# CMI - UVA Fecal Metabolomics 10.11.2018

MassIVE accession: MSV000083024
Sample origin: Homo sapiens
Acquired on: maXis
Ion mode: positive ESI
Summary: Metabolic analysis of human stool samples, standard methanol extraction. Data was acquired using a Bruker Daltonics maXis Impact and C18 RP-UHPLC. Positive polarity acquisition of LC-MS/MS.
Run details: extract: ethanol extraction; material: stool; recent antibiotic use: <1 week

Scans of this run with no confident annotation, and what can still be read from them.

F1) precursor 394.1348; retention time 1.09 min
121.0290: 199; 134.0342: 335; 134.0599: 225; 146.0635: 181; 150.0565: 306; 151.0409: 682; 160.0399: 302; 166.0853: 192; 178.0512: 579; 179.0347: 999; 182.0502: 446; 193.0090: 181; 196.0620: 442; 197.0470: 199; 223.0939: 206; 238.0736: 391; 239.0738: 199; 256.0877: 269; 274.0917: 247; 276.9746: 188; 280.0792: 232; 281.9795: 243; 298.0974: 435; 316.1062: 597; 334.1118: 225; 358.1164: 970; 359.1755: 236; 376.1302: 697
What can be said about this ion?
No formula scored well. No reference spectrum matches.

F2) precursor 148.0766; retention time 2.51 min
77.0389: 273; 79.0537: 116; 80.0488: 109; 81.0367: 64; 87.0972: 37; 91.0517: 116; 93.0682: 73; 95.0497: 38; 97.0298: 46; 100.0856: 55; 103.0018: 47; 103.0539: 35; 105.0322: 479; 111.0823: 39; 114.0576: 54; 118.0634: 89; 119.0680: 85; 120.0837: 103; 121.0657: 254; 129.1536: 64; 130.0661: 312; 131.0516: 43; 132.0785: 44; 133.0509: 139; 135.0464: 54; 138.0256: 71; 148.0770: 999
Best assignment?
Likely formula C9H9NO ([M+H]+, ion C9H10NO+).

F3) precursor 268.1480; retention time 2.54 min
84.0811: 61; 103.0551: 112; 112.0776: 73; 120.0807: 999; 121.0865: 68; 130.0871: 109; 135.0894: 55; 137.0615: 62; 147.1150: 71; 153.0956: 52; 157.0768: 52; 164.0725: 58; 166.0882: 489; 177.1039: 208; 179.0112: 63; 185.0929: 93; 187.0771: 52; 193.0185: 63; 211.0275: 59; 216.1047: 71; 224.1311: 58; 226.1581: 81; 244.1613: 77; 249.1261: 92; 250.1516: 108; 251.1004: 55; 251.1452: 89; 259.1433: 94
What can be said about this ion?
Fragments with one fitting formula: 120.0807 C8H10N+, 103.0551 C8H7+, 84.0811 C5H10N+. Often a marker: 120.0807 (phenylalanine immonium); isomers are possible. No formula scored well. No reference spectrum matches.

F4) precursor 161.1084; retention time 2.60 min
81.9079: 25; 97.9714: 32; 98.0678: 102; 105.0266: 24; 117.0713: 87 C9H9+ (loss of CH4N2); 142.0940: 56; 143.0718: 67; 144.0813: 999 C10H10N+ (loss of NH3); 144.1400: 22; 145.0836: 131; 161.1054: 21
Which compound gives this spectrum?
Tentative composition C10H13N2+. Possibly formed in the source. Estimated probability 0.75.

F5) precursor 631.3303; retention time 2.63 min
86.0955: 41; 116.0698: 25; 129.1023: 31; 136.0774: 25; 157.0996: 44; 159.1130: 445 C7H15N2O2+; 171.1110: 26; 173.1277: 31; 181.0981: 38; 187.1085: 237 C8H15N2O3+; 188.1094: 28; 201.1259: 64; 227.1049: 29; 229.1578: 24; 245.1151: 999; 246.1188: 63; 247.0455: 38; 286.1778: 213 C13H24N3O4+; 287.1814: 27; 288.1577: 32; 346.1635: 232 C14H24N3O7+; 347.1654: 61; 369.2159: 31; 387.2260: 335; 388.2281: 97; 445.2268: 69 C14H33N6O10+; 613.3207: 44 C27H45N6O10+ (loss of H2O); 631.3372: 95 C27H47N6O11+ precursor
Best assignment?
Likely formula C27H46N6O11 ([M+H]+, ion C27H47N6O11+). Class: Polypeptides. Estimated probability 0.84.

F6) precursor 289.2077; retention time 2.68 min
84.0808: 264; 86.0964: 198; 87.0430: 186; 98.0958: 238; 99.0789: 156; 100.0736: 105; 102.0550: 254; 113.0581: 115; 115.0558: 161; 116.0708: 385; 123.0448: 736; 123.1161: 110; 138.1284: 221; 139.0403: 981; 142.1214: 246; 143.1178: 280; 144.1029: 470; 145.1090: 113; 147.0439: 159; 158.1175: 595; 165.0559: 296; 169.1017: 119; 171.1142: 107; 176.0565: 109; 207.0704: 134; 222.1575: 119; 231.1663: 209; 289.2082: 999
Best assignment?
Fragments with one fitting formula: 138.1284 C9H16N+, 86.0964 C5H12N+, 84.0808 C5H10N+. Often a marker: 86.0964 (leucine or isoleucine immonium), 84.0808 (lysine or pipecolate immonium); isomers are possible. No formula scored well. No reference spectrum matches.

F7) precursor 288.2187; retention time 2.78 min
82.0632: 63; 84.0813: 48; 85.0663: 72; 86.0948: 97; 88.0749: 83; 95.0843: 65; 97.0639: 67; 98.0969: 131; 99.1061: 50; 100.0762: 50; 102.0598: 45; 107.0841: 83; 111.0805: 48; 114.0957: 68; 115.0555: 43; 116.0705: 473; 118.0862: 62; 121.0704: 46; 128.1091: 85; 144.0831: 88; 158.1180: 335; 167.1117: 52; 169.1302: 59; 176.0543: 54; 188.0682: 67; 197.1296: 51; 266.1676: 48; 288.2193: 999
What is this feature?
Tentative composition C15H30NO4+.

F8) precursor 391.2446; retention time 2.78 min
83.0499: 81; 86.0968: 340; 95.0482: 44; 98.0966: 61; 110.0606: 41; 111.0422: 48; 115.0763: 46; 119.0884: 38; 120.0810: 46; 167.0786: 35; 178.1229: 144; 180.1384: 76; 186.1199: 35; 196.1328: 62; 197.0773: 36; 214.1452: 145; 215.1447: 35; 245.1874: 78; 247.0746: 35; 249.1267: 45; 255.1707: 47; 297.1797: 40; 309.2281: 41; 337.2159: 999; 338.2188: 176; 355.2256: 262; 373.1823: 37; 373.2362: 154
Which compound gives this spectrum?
Likely formula C18H34N2O7 ([M+H]+, ion C18H35N2O7+).

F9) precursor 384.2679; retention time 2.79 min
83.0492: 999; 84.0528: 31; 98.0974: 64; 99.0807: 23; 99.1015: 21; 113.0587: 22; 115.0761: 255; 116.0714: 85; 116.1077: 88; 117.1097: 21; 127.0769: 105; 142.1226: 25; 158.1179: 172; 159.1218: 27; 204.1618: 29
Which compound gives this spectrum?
Fragments with one fitting formula: 116.1077 C6H14NO+, 116.0714 C5H10NO2+, 115.0761 C6H11O2+, 98.0974 C6H12N+. Candidate ion formulas, none certain: C21H39NO3P+ 0.21. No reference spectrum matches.

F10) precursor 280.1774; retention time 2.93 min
81.0712: 154 C6H9+; 83.0851: 137 C6H11+; 85.0277: 130; 97.1011: 387 C7H13+; 99.0434: 163; 107.0565: 96; 107.0858: 142 C8H11+; 108.0454: 154; 117.0709: 98 C9H9+; 123.0112: 94; 125.0985: 364; 135.0792: 202; 139.1157: 103; 153.0243: 138; 168.0837: 122; 171.1017: 266 C9H15O3+; 172.1074: 112; 181.0847: 124; 189.1119: 483; 196.0685: 101; 204.0399: 114; 227.0579: 96; 227.1282: 999 C12H19O4+ (loss of 2 H2O + NH3); 228.1374: 177; 232.0692: 117; 233.0744: 112; 245.1400: 880 C12H21O5+ (loss of H2O + NH3); 280.1800: 115 C12H26NO6+ precursor
What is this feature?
A weak lead: MG 9:1;O2, C12H22O6, [M+NH4]+. Estimated probability 0.58.

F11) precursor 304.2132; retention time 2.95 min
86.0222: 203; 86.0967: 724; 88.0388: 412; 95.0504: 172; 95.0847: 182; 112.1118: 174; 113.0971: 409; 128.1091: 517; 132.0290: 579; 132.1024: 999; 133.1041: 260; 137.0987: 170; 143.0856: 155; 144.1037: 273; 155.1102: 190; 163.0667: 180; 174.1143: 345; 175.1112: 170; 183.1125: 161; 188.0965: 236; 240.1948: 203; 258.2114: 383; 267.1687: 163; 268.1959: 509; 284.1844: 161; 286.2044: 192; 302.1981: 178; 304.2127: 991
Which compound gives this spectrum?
Tentative composition C15H30NO5+. A better scan would help confirm this.

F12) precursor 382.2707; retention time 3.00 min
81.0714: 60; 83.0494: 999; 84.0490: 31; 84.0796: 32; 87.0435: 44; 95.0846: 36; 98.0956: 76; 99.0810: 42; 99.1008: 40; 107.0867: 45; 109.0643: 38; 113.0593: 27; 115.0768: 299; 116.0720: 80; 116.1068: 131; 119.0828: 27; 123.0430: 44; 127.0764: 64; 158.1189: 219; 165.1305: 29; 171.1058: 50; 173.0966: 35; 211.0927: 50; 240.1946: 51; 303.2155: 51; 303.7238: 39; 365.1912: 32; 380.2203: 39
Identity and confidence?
Fragments with one fitting formula: 158.1189 C8H16NO2+, 127.0764 C7H11O2+. No formula scored well. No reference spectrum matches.

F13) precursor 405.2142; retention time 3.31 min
79.0553: 277 C6H7+; 83.0859: 151 C6H11+; 91.0539: 151 C7H7+; 93.0702: 137 C7H9+; 95.0871: 176; 97.1002: 327; 107.0868: 215 C8H11+; 123.0443: 174 C7H7O2+; 123.0806: 181 C8H11O+; 125.0630: 346; 125.0964: 209 C8H13O+; 143.0711: 209 C7H11O3+; 143.1083: 135; 157.0877: 181; 163.0655: 163; 171.1031: 172 C9H15O3+; 189.1157: 261; 199.0992: 275; 213.1123: 256 C11H17O4+; 217.1004: 137; 217.1485: 144; 227.1285: 843 C12H19O4+; 245.1428: 383; 369.1895: 170; 373.2242: 302; 387.2033: 999 C19H31O8+ (loss of H2O); 388.2083: 202; 403.1766: 145
Identity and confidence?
Tentative composition C19H33O9+. A better scan would help confirm this. Estimated probability 0.73.

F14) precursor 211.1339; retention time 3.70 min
77.0395: 64 C6H5+; 81.0330: 61 C5H5O+; 83.0147: 48; 84.9586: 47; 91.0518: 64; 92.0573: 41; 98.9749: 41; 105.0334: 691 C7H5O+; 105.0590: 48; 106.0396: 199; 107.0866: 85 C8H11+; 109.0266: 58; 119.0022: 36; 119.0884: 66; 128.9587: 38; 136.0912: 60; 136.1198: 40; 138.0929: 72; 141.1312: 49; 144.1123: 42; 149.0607: 999 C9H9O2+ (loss of C3H10O); 149.0968: 84 C10H13O+ (loss of C2H6O2); 150.0664: 85; 151.1141: 83; 180.0045: 46; 183.0167: 44; 193.1231: 115 C12H17O2+ (loss of H2O); 211.1349: 178 C12H19O3+ precursor
Which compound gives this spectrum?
Ion formula C12H19O3+; adduct and structure open. A better scan would help confirm this. Estimated probability 0.95.

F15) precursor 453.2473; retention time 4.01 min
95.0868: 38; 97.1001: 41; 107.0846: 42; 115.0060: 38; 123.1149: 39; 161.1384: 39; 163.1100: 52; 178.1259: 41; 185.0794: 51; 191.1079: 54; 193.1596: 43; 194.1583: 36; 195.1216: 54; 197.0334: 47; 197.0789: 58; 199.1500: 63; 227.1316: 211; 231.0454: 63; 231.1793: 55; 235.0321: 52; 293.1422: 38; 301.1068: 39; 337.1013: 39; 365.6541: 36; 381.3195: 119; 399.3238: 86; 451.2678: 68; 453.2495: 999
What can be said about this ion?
No formula scored well. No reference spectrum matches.
